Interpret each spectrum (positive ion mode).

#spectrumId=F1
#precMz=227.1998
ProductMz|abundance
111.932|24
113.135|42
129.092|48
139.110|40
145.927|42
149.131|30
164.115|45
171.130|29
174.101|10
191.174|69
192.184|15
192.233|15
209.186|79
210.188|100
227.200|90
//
C14H27O2+; most likely C14H26O2 as [M+H]+. No structure assigned. Much of the strong signal is not assigned to this ion. RT = 5.3 min

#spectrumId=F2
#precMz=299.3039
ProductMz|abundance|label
91.051|3|
109.103|2|
115.075|4|
137.131|2|
163.146|3|
191.176|2|
233.229|4|
239.244|2|
240.225|2|
248.250|1|
252.089|2|
253.200|1|
254.144|2|
257.248|7|
263.231|1|
268.262|62|C17H34NO+ (loss of CH5N)
269.265|13|
270.762|1|
276.109|1|
279.224|1|
281.162|2|
281.285|2|
282.277|17|C18H36NO+ (loss of NH3)
283.284|6|
299.303|100|C18H39N2O+ precursor
//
Tentatively N-[3-(methylamino)propyl]tetradecanamide, CCCCCCCCCCCCCC(=O)NCCCNC or a related isomer (C18H38N2O, [M+H]+). A better scan would help confirm this. RT = 5.3 min.
Ranked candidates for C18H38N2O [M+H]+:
N-[3-(methylamino)propyl]tetradecanamide, CCCCCCCCCCCCCC(=O)NCCCNC: 58%
none of these: 42%

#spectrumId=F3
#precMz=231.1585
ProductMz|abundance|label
83.091|5|
97.100|3|
101.059|7|C5H9O2+ (loss of C7H14O2)
107.086|4|
108.093|5|
125.096|18|C8H13O+ (loss of C4H10O3)
126.098|3|
135.079|4|
139.077|6|
157.120|4|
171.105|4|
171.137|5|C10H19O2+ (loss of C2H4O2)
172.137|3|
185.114|9|
199.133|3|
199.161|3|
203.128|100|C10H19O4+ (loss of C2H4)
204.131|15|
216.212|3|
217.141|74|C11H21O4+ (loss of CH2)
218.146|13|
231.156|45|C12H23O4+ precursor
//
[M+H]+ of C12H22O4; best candidate, uncertain: 9-O-ethyl 1-O-methyl nonanedioate, CCOC(=O)CCCCCCCC(=O)OC. Likely class: Fatty Acyls. RT = 5.3 min.
Ranked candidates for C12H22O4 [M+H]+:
9-O-ethyl 1-O-methyl nonanedioate, CCOC(=O)CCCCCCCC(=O)OC: 63%
none of these: 37%

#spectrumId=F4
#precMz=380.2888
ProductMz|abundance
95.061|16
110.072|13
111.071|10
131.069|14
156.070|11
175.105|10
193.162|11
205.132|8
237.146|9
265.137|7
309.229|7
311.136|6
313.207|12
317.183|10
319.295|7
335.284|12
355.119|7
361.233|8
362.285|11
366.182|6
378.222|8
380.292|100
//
Ion formula probably C21H38N3O3+. A better scan would help confirm this. RT = 5.3 min

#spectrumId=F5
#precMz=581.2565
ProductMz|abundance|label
118.084|13|
122.094|15|
135.082|10|
179.106|14|C11H15O2+
189.136|14|
198.139|15|
233.118|11|
262.224|15|
268.124|11|
290.141|13|
295.219|17|
303.192|17|
311.119|22|
313.135|12|
319.244|15|
335.215|47|
337.107|40|C11H22NaO10+
337.155|10|
337.213|50|
339.171|11|
357.233|13|
401.182|17|C16H33O9S+ (loss of C8H13NaO3)
401.287|84|
483.289|62|C24H44NaO8+ (loss of H2O4S)
522.304|12|
529.305|11|
561.286|11|
562.010|10|
562.363|19|
565.354|10|
567.314|11|
578.353|26|
579.275|11|
579.310|10|
579.369|16|
581.259|100|C24H46NaO12S+ precursor
//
Ion formula probably C24H46NaO12S+. A better scan would help confirm this. RT = 5.3 min

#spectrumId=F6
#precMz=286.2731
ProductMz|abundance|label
197.186|2|
238.253|6|C16H32N+ (loss of CH4O2)
239.256|1|
250.253|3|
251.238|1|
268.263|100|C17H34NO+ (loss of H2O)
269.267|17|
270.274|2|
286.274|11|C17H36NO2+ precursor
//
Tentatively 1-aminoheptadec-3-ene-1,2-diol, CCCCCCCCCCCCCC=CC(O)C(N)O or a related isomer (C17H35NO2, [M+H]+). RT = 5.3 min

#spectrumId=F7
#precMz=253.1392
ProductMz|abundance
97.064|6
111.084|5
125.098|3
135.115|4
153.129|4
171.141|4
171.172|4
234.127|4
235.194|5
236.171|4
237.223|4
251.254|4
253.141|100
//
Ion formula probably C12H22NaO4+. A better scan would help confirm this. RT = 5.3 min

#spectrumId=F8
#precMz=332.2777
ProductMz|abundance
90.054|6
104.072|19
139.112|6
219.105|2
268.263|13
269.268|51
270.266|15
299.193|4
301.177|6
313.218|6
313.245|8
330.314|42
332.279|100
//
Ion formula probably C18H38NO4+. A better scan would help confirm this. RT = 5.3 min

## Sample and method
Organism or sample type: Homo sapiens
Instrument: maXis
Preparation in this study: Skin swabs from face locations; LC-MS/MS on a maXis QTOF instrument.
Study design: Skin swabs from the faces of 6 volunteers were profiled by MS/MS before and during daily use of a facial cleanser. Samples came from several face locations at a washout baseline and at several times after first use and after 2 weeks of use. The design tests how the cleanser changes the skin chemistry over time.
Time: day 14, 4 hours after use
Treatment: Colgate facial cleanser
Material: facial skin swab
Title: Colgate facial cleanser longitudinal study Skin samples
